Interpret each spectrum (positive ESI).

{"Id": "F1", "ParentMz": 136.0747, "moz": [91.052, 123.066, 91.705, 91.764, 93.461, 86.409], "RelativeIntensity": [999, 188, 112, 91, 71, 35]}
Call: Ion formula C8H10NO+; adduct and structure open. A better scan would help confirm this. RT 40.2 min.
Peak formulas, by exact mass: 91.052 C7H7+ loss of CH3NO

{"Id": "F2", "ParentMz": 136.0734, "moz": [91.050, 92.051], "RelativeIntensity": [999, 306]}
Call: Tentative composition C6H11NNaO+. A better scan would help confirm this. RT 40.2 min.

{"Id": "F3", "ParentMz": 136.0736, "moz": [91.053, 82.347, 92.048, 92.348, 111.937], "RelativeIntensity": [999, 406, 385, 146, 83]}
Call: Tentative composition C6H11NNaO+. RT 40.2 min.

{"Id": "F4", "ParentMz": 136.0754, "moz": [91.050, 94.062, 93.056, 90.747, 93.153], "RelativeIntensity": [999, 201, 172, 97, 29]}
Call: Ion formula C8H10NO+; adduct and structure open. Much of the strong signal is not assigned to this ion. RT 40.3 min.

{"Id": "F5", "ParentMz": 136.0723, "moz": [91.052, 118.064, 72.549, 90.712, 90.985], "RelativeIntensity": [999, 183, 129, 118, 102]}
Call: Tentative composition C6H11NNaO+. A better scan would help confirm this. RT 40.3 min.

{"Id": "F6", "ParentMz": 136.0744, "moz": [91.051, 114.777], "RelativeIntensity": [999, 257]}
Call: Ion formula C8H10NO+; adduct and structure open. A better scan would help confirm this. Much of the strong signal is not assigned to this ion. RT 40.4 min.

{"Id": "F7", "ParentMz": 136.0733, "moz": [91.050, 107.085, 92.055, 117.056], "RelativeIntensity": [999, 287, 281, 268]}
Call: Tentative composition C6H11NNaO+. A better scan would help confirm this. RT 40.4 min.

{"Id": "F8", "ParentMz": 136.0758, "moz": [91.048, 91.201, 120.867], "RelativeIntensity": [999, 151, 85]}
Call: Ion formula C8H10NO+; adduct and structure open. A better scan would help confirm this. Much of the strong signal is not assigned to this ion. RT 40.4 min.

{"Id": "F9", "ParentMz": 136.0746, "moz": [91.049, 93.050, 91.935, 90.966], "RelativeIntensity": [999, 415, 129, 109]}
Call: Ion formula C8H10NO+; adduct and structure open. A better scan would help confirm this. Much of the strong signal is not assigned to this ion. RT 41.2 min.

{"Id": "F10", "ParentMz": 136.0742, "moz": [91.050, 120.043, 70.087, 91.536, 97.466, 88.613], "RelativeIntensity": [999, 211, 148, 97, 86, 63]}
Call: Ion formula C8H10NO+; adduct and structure open. A better scan would help confirm this. Much of the strong signal is not assigned to this ion. RT 41.9 min.

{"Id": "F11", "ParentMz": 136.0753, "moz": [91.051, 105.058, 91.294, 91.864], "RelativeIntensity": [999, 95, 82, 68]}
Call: Tentative composition C8H10NO+. Much of the strong signal is not assigned to this ion. RT 42.1 min.

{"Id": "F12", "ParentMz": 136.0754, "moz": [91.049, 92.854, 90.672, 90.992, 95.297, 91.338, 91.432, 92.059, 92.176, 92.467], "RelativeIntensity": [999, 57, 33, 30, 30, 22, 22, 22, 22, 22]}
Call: Tentative composition C8H10NO+. Much of the strong signal is not assigned to this ion. RT 42.9 min.

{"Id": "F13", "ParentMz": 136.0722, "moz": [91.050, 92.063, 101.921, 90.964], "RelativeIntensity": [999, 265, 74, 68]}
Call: Tentatively 1,3,5-triazinane-1,3,5-triol, ON1CN(O)CN(O)C1 (C3H9N3O3, [M+H]+). RT 44.0 min.
Possible structures for C3H9N3O3 [M+H]+ (probability): 1,3,5-triazinane-1,3,5-triol, ON1CN(O)CN(O)C1 0.53; other 0.47
Peak formulas, by exact mass: 91.050 C2H7N2O2+ loss of CH3NO

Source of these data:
Organism or sample type: Bacteria (unidentified marine isolate)
Acquired on: micrOTOF-Q II
Insecticidal activity class: C
Medium: A1 liquid medium
Extract: ethyl acetate
Material: bacterial culture extract
Method: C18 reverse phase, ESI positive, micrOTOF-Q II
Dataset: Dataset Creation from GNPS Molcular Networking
